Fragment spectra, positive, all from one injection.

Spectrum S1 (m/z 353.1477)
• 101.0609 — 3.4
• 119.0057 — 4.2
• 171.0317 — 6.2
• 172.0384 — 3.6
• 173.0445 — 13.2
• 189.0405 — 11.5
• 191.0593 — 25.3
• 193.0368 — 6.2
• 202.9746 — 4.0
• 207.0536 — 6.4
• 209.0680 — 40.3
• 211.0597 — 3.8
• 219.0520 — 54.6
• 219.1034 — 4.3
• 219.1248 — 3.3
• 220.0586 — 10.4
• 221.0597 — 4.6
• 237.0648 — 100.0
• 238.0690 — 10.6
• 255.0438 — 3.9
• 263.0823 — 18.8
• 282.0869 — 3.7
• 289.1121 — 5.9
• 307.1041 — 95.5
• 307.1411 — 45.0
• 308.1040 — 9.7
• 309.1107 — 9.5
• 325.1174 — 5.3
Reads as metal adduct ion. Estimated probability 0.53. RT 1.4 min.

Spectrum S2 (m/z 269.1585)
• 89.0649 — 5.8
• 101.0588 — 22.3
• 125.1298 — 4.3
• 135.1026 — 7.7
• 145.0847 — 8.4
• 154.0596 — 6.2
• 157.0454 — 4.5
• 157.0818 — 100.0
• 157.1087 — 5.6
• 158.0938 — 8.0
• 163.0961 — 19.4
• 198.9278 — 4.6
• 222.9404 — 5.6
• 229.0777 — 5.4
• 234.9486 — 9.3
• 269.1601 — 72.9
Best ion formula, uncertain: C11H25O7+. A better scan would help confirm this. RT 1.4 min.

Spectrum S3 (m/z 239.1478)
• 89.0615 — 43.2 [C4H9O2+]
• 89.0859 — 6.8
• 93.0535 — 1.3
• 107.0698 — 13.5 [C4H11O3+]
• 131.0691 — 6.8 [C6H11O3+]
• 133.0854 — 32.3 [C6H13O3+]
• 151.0996 — 8.4
• 151.9204 — 7.4
• 154.0751 — 6.7
• 169.0378 — 5.7
• 177.1203 — 7.3
• 178.1605 — 2.3
• 185.0839 — 4.4
• 192.0734 — 5.1
• 195.1168 — 5.2
• 220.0550 — 9.4
• 221.0761 — 5.4
• 239.1484 — 100.0 [C10H23O6+ (precursor)]
Likely formula C10H22O6 ([M+H]+, ion C10H23O6+). Estimated probability 0.80. RT 1.4 min.
Candidates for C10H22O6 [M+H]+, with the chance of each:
- pentaethylene glycol, OCCOCCOCCOCCOCCO: 0.38
- other: 0.62

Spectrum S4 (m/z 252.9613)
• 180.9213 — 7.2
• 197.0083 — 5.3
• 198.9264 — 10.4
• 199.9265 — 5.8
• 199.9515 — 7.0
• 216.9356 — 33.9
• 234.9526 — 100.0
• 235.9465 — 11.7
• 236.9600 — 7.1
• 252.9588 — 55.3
Reads as inorganic or metal-containing ion. Estimated probability 0.80. RT 1.4 min.

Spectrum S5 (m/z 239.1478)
• 89.0603 — 52.1 [C4H9O2+ (piece *CCOCCO)]
• 133.0847 — 46.9 [C6H13O3+ (piece *CCOCCOCCO)]
• 134.0907 — 5.1
• 151.0955 — 17.5 [C6H15O4+ (piece *OCCOCCOCCO)]
• 157.0835 — 5.6
• 176.9137 — 8.5
• 177.1081 — 11.1
• 189.1099 — 5.6
• 195.1167 — 7.5
• 195.1593 — 4.5
• 204.9450 — 9.6
• 207.9096 — 6.2
• 208.0609 — 8.5
• 223.1137 — 9.5
• 239.1479 — 100.0 [C10H23O6+ (precursor)]
[M+H]+ of C10H22O6, probably pentaethylene glycol, OCCOCCOCCOCCOCCO. Class: Organooxygen compounds. A better scan would help confirm this. Estimated probability 0.86. RT 1.4 min.
Candidates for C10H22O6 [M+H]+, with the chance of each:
- pentaethylene glycol, OCCOCCOCCOCCOCCO: 0.86
- other: 0.14

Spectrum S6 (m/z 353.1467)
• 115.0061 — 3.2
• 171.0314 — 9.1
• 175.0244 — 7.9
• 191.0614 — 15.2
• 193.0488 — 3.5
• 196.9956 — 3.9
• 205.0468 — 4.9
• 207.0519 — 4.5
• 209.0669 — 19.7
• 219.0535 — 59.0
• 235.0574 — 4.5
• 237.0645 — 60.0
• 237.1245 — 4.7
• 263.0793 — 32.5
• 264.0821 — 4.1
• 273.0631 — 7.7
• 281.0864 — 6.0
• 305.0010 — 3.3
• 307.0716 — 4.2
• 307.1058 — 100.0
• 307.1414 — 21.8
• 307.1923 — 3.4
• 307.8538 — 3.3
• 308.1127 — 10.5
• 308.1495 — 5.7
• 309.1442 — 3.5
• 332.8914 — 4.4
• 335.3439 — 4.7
Reads as metal adduct ion. Estimated probability 0.53. RT 1.4 min.

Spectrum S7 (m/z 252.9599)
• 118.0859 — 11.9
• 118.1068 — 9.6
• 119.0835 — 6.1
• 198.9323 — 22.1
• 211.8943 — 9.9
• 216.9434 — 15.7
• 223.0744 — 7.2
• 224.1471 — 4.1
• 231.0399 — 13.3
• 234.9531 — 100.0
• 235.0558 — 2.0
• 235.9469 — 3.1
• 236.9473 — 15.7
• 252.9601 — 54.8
Reads as inorganic or metal-containing ion. Estimated probability 0.80. RT 1.5 min.

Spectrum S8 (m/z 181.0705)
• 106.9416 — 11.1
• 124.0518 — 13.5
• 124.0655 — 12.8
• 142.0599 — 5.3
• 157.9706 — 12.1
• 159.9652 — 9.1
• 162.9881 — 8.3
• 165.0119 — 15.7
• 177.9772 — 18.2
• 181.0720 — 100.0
Composition C7H9N4O2+; not identified further. A better scan would help confirm this. RT 1.5 min.

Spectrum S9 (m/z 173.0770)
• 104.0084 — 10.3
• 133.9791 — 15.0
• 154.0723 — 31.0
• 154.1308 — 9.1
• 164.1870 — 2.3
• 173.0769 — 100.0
Best ion formula, uncertain: C6H14NaO4+. Another ion of the same compound would help confirm this. RT 1.5 min.

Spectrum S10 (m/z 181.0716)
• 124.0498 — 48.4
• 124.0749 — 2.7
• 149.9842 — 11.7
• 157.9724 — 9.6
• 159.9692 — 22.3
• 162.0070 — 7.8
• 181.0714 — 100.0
[M+H]+ of C7H8N4O2, probably Theophylline, Cn1c(=O)c2[nH]cnc2n(C)c1=O. RT 1.5 min.

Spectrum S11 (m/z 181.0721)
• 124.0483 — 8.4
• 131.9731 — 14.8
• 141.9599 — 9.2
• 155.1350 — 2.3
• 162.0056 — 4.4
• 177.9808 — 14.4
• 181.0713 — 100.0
Composition C7H9N4O2+; not identified further. A better scan would help confirm this. RT 1.5 min.

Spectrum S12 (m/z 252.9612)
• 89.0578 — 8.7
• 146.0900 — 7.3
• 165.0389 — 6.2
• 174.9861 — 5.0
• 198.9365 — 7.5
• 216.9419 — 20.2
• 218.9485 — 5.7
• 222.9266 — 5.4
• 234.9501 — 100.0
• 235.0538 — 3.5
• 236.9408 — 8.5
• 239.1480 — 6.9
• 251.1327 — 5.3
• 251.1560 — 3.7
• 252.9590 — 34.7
Reads as inorganic or metal-containing ion. A better scan would help confirm this. Estimated probability 0.74. RT 1.5 min.

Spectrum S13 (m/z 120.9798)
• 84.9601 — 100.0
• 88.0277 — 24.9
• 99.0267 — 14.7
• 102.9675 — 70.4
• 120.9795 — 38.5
Likely calcium adduct ion: CaCH5O4+. A better scan would help confirm this. Estimated probability 0.81. RT 1.6 min.

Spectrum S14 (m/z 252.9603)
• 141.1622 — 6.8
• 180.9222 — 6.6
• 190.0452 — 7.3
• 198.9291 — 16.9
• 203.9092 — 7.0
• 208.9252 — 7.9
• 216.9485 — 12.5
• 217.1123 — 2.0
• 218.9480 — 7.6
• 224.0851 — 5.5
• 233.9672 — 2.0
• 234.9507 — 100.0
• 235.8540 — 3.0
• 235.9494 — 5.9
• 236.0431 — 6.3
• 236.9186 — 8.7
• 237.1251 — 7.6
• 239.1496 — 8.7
Reads as inorganic or metal-containing ion. Estimated probability 0.80. RT 1.6 min.

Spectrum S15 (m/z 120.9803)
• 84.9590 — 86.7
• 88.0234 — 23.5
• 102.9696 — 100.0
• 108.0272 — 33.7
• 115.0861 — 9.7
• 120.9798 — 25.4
Mass differences fit H2O to 102.9696, 2 H2O to 84.9590. RT 1.6 min.

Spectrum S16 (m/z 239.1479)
• 89.0595 — 45.1 [C4H9O2+ (piece *CCOCCO)]
• 133.0863 — 41.0 [C6H13O3+ (piece *CCOCCOCCO)]
• 133.1562 — 1.8
• 150.1321 — 1.6
• 151.0969 — 11.7 [C6H15O4+ (piece *OCCOCCOCCO)]
• 174.0588 — 2.0
• 177.1122 — 16.7 [C8H17O4+ (piece *CCOCCOCCOCCO)]
• 195.1189 — 5.8
• 196.1227 — 2.4
• 203.1575 — 3.9
• 221.1413 — 4.4
• 223.0377 — 1.9
• 223.1085 — 1.9
• 227.0328 — 3.4
• 227.9706 — 2.7
• 239.1494 — 100.0 [C10H23O6+ (precursor)]
[M+H]+ of C10H22O6, probably pentaethylene glycol, OCCOCCOCCOCCOCCO. Class: Organooxygen compounds. Estimated probability 0.87. RT 1.7 min.
Candidates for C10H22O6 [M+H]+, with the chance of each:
- pentaethylene glycol, OCCOCCOCCOCCOCCO: 0.87
- other: 0.13

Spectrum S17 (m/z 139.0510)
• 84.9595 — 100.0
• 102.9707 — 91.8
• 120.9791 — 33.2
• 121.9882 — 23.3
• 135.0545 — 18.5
Reads as inorganic or metal-containing ion. Estimated probability 0.80. RT 1.7 min.

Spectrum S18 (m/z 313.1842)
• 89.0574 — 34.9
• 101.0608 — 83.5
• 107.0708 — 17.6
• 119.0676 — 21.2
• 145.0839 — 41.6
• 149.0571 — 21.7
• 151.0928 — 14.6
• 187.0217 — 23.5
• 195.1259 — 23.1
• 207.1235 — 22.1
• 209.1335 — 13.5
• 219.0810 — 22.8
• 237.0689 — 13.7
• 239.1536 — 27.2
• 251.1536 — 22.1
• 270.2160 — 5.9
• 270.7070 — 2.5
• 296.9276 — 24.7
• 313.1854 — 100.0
Composition C13H29O8+; not identified further. A better scan would help confirm this. Some main peaks are unassigned, so the spectrum may be mixed. RT 1.8 min.

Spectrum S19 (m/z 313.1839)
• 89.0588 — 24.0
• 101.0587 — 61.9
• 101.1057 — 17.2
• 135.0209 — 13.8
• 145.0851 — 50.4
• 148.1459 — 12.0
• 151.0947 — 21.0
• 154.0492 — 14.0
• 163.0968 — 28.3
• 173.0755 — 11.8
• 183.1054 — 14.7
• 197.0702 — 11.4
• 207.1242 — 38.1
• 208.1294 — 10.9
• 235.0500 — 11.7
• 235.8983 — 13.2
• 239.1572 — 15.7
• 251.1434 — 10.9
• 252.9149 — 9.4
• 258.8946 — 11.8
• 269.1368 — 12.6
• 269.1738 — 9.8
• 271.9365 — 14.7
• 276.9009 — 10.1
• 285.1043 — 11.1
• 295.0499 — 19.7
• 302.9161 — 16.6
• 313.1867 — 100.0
Composition C13H29O8+; not identified further. A better scan would help confirm this. RT 1.8 min.

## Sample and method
Source: Homo sapiens
Instrument: maXis
Clinical group: healthy
Method: C18 reverse phase, ESI positive, maXis
Extract: ethanol-water 1:1
Material: facial skin swab
Dataset: Shiseido skin samples
Repository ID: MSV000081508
